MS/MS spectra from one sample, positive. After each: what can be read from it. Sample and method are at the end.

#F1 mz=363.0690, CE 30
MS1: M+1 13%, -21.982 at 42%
≤ 10 %: [147.0440 [C9H7O2+ coumaroyl acylium]]
10–30 %: [175.0392 [C10H7O3+],363.0678 [C15H16NaO9+ precursor]]
> 30 %: [157.0110 [C4H6NaO5+],201.0558 [C12H9O3+],207.0655 [C11H11O4+ (*C(=O)C=Cc1cc(OC)c(O)c(OC)c1)],229.0475 [C11H10NaO4+]]
[M+Na]+ of C15H16O9, probably Sinapoyl malate, COc1cc(C=CC(=O)OC(CC(=O)O)C(=O)O)cc(OC)c1O. Class: Cinnamic acids and derivatives. Confidence 0.79. Retention 5.6 min.
Possible structures for C15H16O9 [M+Na]+ (probability): Sinapoyl malate, COc1cc(C=CC(=O)OC(CC(=O)O)C(=O)O)cc(OC)c1O 0.79; none of these 0.21

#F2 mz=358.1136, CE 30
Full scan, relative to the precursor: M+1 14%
≤ 10 %: [119.0494 [C8H7O+],147.0443 [C9H7O2+]]
> 30 %: [175.0392 [C10H7O3+],207.0655 [C11H11O4+]]
[M+NH4]+ of C15H16O9; best candidate, uncertain: Sinapoyl malate, COc1cc(C=CC(=O)OC(CC(=O)O)C(=O)O)cc(OC)c1O. Confidence 0.55. Retention 5.6 min.
Possible structures for C15H16O9 [M+NH4]+ (probability): Sinapoyl malate, COc1cc(C=CC(=O)OC(CC(=O)O)C(=O)O)cc(OC)c1O 0.55; none of these 0.45

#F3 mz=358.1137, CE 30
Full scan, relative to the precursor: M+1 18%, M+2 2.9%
≤ 10 %: [147.0441 [C9H7O2+]]
10–30 %: [175.0392 [C10H7O3+]]
> 30 %: [207.0655 [C11H11O4+]]
[M+NH4]+ of C15H16O9; best candidate, uncertain: Sinapoyl malate, COc1cc(C=CC(=O)OC(CC(=O)O)C(=O)O)cc(OC)c1O. Confidence 0.55. Retention 5.7 min.
Possible structures for C15H16O9 [M+NH4]+ (probability): Sinapoyl malate, COc1cc(C=CC(=O)OC(CC(=O)O)C(=O)O)cc(OC)c1O 0.55; none of these 0.45

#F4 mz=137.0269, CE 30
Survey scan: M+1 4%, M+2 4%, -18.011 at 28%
> 30 %: [55.0182 [C3H3O+ (loss of CH6O2S)],65.0058 [CH5OS+ (loss of C3H4O2)],73.0285 [C3H5O2+ (loss of CH4OS)],119.0166 [C4H7O2S+ (loss of H2O)]]
[M+H]+ of C4H8O3S, probably 3-methylsulfinylpropanoic acid, C[S+]([O-])CCC(=O)O. Class: Sulfoxides. Confidence 0.72. Retention 5.8 min.
Possible structures for C4H8O3S [M+H]+ (probability): 3-methylsulfinylpropanoic acid, C[S+]([O-])CCC(=O)O 0.72; none of these 0.28

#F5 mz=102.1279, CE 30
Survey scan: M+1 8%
≤ 10 %: [54.0341,56.0499,59.0732,60.0448,72.0809 [C4H10N+ (loss of C2H6)],84.0809,85.0285,88.0392]
10–30 %: [58.0655 [C3H8N+ (loss of C3H8)],74.0966 [C4H12N+ (loss of C2H4)]]
> 30 %: [102.1279 [C6H16N+ precursor]]
[M+H]+ of C6H15N; best candidate, uncertain: Triethylamine, CCN(CC)CC. Class: Organonitrogen compounds. Confidence 0.52. Retention 5.7 min.
Possible structures for C6H15N [M+H]+ (probability): Triethylamine, CCN(CC)CC 0.52; none of these 0.48

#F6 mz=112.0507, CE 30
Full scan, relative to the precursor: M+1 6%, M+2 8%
≤ 10 %: [69.0449 [C3H5N2+ (loss of HNCO)],70.0653,94.0401 [C4H4N3+ (loss of H2O)]]
10–30 %: [95.0241 [C4H3N2O+ (loss of NH3)]]
> 30 %: [112.0506 [C4H6N3O+ precursor]]
Tentatively Cytosine, N=c1ccnc(O)[nH]1 or a related isomer (C4H5N3O, [M+H]+). Confidence 0.64. Retention 5.8 min.
Possible structures for C4H5N3O [M+H]+ (probability): Cytosine, N=c1ccnc(O)[nH]1 0.41; none of these 0.59

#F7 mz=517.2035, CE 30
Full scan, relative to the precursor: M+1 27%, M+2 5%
≤ 10 %: [85.0285 [C4H5O2+],146.0602 [C9H8NO+],158.0601 [C10H8NO+],174.0552 [C10H8NO2+],242.0816 [C14H12NO3+],260.0922 [C14H14NO4+],292.1179 [C15H18NO5+],306.0973 [C15H16NO6+],469.1575]
10–30 %: [160.0758 [C10H10NO+],338.1235 [C16H20NO7+]]
> 30 %: [130.0652 [C9H8N+],307.1052 [C15H17NO6+•]]
Tentatively O=C(O)Cc1cn(C2OC(CO)C(O)C(O)C2OC2OC(CO)C(O)C(O)C2O)c2ccccc12 or a related isomer (C22H29NO12, [M+NH4]+). Confidence 0.68. Retention 5.7 min.

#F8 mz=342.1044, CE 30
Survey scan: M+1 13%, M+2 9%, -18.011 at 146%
≤ 10 %: [55.0546 [C4H7+],61.0109 [C2H5S+],71.9904 [C2H2NS+],80.0496 [C5H6N+],83.0731,97.0284 [C5H5O2+],100.0758 [C5H10NO+],116.0530 [C5H10NS+],127.0392 [C6H7O3+],145.0497 [C6H9O4+]]
10–30 %: [82.0652 [C5H8N+],85.0285 [C4H5O2+],87.0264 [C4H7S+],114.0374 [C5H8NS+],162.0407 [C6H12NS2+]]
> 30 %: [132.0478 [C5H10NOS+],180.0513 [C6H14NOS2+]]
[M+H]+ of C12H23NO6S2; best candidate, uncertain: 4-(methylthio)butyldesulfoglucosinolate, CSCCCCC(=NO)SC1OC(CO)C(O)C(O)C1O. Class: Organooxygen compounds. Confidence 0.67. Retention 5.7 min.
Possible structures for C12H23NO6S2 [M+H]+ (probability): 4-(methylthio)butyldesulfoglucosinolate, CSCCCCC(=NO)SC1OC(CO)C(O)C(O)C1O 0.67; none of these 0.33

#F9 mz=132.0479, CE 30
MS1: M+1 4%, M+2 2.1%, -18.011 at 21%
10–30 %: [55.0546 [C4H7+ (loss of CH3NOS)]]
> 30 %: [71.9904 [C2H2NS+ (loss of C3H8O)],132.0478 [C5H10NOS+ precursor]]
Ion C5H10NOS+, likely [M+H]+ of C5H9NOS; structure open. Class: Isothiocyanates. Confidence 0.85. Retention 5.8 min.
Possible structures for C5H9NOS [M+H]+ (probability): 4-isothiocyanatobutan-1-ol, OCCCCN=C=S 0.15; 4-isothiocyanatobutan-2-ol, CC(O)CCN=C=S (in silico) 0.04; none of these 0.81

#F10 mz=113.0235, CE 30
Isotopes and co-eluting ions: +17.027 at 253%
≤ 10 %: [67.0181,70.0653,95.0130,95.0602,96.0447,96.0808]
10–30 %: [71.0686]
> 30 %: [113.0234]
Mass differences fit CH2O2 to 67.0181. Fragments with one fitting formula: 95.0130 C5H3O2+, 67.0181 C4H3O+. Retention 5.6 min.

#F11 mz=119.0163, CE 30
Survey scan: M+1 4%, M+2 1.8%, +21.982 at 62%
≤ 10 %: [91.0545]
10–30 %: [119.0164 [C4H7O2S+ precursor]]
> 30 %: [55.0182 [C3H3O+ (loss of CH4OS)]]
Tentative composition C4H7O2S+. Confidence 0.59. Retention 5.8 min.
Possible structures for C4H6O2S [M+H]+ (probability): methylsulfanyl prop-2-enoate, C=CC(=O)OSC 0.27; sulfanylmethyl prop-2-enoate, C=CC(=O)OCS 0.11; none of these 0.62

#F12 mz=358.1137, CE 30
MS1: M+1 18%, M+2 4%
≤ 10 %: [147.0442 [C9H7O2+]]
> 30 %: [175.0392 [C10H7O3+],207.0654 [C11H11O4+]]
[M+NH4]+ of C15H16O9; best candidate, uncertain: Sinapoyl malate, COc1cc(C=CC(=O)OC(CC(=O)O)C(=O)O)cc(OC)c1O. Class: Cinnamic acids and derivatives. Confidence 0.55. Retention 5.7 min.
Possible structures for C15H16O9 [M+NH4]+ (probability): Sinapoyl malate, COc1cc(C=CC(=O)OC(CC(=O)O)C(=O)O)cc(OC)c1O 0.55; none of these 0.45

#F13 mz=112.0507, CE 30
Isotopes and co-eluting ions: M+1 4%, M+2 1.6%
≤ 10 %: [69.0449 [C3H5N2+ (loss of HNCO)],70.0653,94.0401 [C4H4N3+ (loss of H2O)]]
10–30 %: [95.0241 [C4H3N2O+ (loss of NH3)]]
> 30 %: [112.0506 [C4H6N3O+ precursor]]
Tentatively Cytosine, N=c1ccnc(O)[nH]1 or a related isomer (C4H5N3O, [M+H]+). Class: Diazines. Confidence 0.64. Retention 5.6 min.
Possible structures for C4H5N3O [M+H]+ (probability): Cytosine, N=c1ccnc(O)[nH]1 0.41; none of these 0.59

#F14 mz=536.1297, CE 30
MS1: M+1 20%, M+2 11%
≤ 10 %: [82.0651 [C5H8N+],87.0264 [C4H7S+],97.0285 [C5H5O2+],127.0390 [C6H7O3+],145.0496 [C6H9O4+],178.0362 [C6H12NOS2+],374.0763 [C12H24NO6S3+]]
10–30 %: [85.0285 [C4H5O2+],128.0531 [C6H10NS+],130.0686 [C6H12NS+]]
> 30 %: [132.0478 [C5H10NOS+]]
Ion C18H34NO11S3+, likely [M+H]+ of C18H33NO11S3; structure open. Class: Organooxygen compounds. Confidence 0.73. Retention 5.8 min.

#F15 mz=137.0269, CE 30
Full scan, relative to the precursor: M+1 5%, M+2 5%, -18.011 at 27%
> 30 %: [55.0183 [C3H3O+ (loss of CH6O2S)],65.0058 [CH5OS+ (loss of C3H4O2)],73.0286 [C3H5O2+ (loss of CH4OS)],119.0162 [C4H7O2S+ (loss of H2O)]]
[M+H]+ of C4H8O3S, probably 3-methylsulfinylpropanoic acid, C[S+]([O-])CCC(=O)O. Class: Sulfoxides. Confidence 0.72. Retention 5.7 min.
Possible structures for C4H8O3S [M+H]+ (probability): 3-methylsulfinylpropanoic acid, C[S+]([O-])CCC(=O)O 0.72; none of these 0.28

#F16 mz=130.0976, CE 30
≤ 10 %: [74.0963 [C4H12N+ (loss of CN2O)],112.0870 [C5H10N3+ (loss of H2O)],130.0978 [C5H12N3O+ precursor]]
10–30 %: [70.0653 [C4H8N+ (loss of CH4N2O)]]
> 30 %: [84.0445 [C4H6NO+ (loss of CH6N2)]]
Ion C5H12N3O+, likely [M+H]+ of C5H11N3O; structure open. Confidence 0.75. The spectrum may be mixed. Retention 5.8 min.

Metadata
Organism: Arabidopsis thaliana
MS platform: Thermo Q Exactive HF hybrid Orbitrap
Run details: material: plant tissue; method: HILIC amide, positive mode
Study: Arabidopsis Nit1 knockout metabolomics
